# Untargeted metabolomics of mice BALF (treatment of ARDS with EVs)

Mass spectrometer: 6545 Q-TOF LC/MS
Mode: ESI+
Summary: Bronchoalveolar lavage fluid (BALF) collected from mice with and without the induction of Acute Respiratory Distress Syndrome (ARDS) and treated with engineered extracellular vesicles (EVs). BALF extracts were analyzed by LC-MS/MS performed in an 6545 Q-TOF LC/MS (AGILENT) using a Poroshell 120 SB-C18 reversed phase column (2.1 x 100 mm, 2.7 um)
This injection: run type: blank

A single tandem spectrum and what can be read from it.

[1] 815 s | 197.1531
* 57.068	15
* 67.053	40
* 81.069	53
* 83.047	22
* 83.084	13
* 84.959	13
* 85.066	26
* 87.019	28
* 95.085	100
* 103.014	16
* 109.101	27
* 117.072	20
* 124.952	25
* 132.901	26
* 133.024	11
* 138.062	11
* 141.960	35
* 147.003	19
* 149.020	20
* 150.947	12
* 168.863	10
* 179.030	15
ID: Best ion formula, uncertain: C12H21O2+.
